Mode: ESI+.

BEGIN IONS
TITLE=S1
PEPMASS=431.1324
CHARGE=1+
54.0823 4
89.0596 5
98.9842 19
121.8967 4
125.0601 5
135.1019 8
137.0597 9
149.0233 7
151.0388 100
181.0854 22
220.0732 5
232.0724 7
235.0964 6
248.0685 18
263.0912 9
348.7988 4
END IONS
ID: Ion formula probably C20H24NaO9+. Another ion of the same compound would help confirm this. Estimated probability 0.66. Elutes at 8.9 min.
Peak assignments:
- 263.0912 C14H15O5+
- 248.0685 C13H12O5+•
- 235.0964 C13H15O4+
- 181.0854 C10H13O3+
- 151.0388 C8H7O3+
- 149.0233 C8H5O3+
- 137.0597 C8H9O2+
- 135.1019 C6H15O3+
- 125.0601 C7H9O2+
- 89.0596 C4H9O2+

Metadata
Organisms in the study include: Aspergillaceae sp., Meruliaceae sp.
Instrument: Q Exactive Plus
Preparation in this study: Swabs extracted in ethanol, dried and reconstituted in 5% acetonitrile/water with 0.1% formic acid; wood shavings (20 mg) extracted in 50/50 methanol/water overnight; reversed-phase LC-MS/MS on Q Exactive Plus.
Run details: extract: 50/50 methanol/water; material: unwetted wood shavings
Data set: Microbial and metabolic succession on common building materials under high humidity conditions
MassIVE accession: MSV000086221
